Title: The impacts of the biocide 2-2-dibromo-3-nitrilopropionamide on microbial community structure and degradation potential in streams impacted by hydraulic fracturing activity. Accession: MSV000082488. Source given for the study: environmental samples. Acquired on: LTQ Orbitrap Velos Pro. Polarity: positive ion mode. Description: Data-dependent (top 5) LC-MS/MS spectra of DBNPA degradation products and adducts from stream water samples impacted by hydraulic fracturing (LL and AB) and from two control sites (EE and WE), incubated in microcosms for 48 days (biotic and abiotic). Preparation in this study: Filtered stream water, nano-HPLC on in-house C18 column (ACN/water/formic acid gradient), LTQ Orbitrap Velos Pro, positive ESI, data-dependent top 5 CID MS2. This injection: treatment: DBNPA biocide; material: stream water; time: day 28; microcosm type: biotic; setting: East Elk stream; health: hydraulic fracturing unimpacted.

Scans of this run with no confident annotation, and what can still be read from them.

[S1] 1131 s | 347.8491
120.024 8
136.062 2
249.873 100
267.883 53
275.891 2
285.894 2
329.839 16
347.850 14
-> Likely inorganic or metal-containing ion. Estimated probability 0.80.

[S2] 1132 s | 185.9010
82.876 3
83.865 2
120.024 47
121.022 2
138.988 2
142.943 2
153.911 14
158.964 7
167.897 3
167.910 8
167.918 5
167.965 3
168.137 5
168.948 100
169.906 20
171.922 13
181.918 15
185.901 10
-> Likely inorganic or metal-containing ion. This scan alone may not settle the call. Estimated probability 0.78.

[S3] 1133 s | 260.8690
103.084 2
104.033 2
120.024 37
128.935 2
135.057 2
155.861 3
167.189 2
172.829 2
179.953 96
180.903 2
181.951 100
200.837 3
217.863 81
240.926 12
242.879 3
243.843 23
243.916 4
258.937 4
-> Likely inorganic or metal-containing ion. Estimated probability 0.80.

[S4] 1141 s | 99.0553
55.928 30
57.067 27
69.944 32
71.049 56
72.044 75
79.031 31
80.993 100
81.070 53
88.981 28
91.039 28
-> Ion formula probably C4H7N2O+. The call may need more than this one scan. Some main peaks are unassigned, so the spectrum may be mixed.

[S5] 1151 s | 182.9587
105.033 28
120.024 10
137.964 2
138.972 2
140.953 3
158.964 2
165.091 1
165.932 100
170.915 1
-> Likely inorganic or metal-containing ion. Estimated probability 0.80.

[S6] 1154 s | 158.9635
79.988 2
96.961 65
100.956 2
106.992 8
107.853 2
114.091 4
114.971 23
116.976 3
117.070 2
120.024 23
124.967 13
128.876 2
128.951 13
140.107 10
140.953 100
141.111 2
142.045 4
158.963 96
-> Likely inorganic or metal-containing ion. Estimated probability 0.80.

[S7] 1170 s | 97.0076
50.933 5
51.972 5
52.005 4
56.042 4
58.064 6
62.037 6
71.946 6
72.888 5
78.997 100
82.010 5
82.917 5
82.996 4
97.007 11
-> Precursor loses H2O to 78.997.

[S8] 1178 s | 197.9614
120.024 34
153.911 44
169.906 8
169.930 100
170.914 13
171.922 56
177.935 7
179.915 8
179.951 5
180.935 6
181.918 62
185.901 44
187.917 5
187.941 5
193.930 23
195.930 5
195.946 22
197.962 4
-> Likely inorganic or metal-containing ion. Estimated probability 0.80.

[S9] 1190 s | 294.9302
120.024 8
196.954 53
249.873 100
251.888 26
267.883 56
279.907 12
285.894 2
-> Likely inorganic or metal-containing ion. Estimated probability 0.80.

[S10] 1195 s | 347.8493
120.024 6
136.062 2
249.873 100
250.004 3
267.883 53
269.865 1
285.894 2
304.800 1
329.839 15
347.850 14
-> Likely inorganic or metal-containing ion. Estimated probability 0.80.

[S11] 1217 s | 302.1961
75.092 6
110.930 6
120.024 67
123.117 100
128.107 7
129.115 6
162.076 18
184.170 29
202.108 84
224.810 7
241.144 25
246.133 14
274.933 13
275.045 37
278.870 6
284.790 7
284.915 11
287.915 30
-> Precursor loses C4H8 to 246.133.

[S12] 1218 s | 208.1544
70.065 4
75.063 3
78.943 4
84.081 5 C5H10N+ (loss of C4H12O4)
88.076 9 C4H10NO+ (loss of C5H12O3)
96.081 6 C6H10N+ (loss of C3H12O4)
120.024 38
127.041 3
132.102 17 C6H14NO2+ (loss of C3H8O2)
146.118 100 C7H16NO2+ (loss of C2H6O2)
150.113 56 C6H16NO3+ (loss of C3H6O)
153.032 4
166.959 14
178.909 6
180.138 5
196.920 10
-> Likely formula C9H21NO4 ([M+H]+, ion C9H22NO4+). Estimated probability 0.89.

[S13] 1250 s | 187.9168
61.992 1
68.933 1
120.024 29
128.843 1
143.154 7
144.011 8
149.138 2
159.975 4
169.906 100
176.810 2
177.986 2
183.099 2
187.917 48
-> Precursor loses H2O to 169.906.

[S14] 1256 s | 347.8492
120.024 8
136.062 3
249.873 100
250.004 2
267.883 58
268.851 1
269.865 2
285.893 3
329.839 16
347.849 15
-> Likely inorganic or metal-containing ion. Estimated probability 0.80.

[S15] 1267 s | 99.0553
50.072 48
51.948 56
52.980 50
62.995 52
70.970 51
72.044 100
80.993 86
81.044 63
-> Likely formula C4H6N2O ([M+H]+, ion C4H7N2O+). Some main peaks are unassigned, so the spectrum may be mixed.
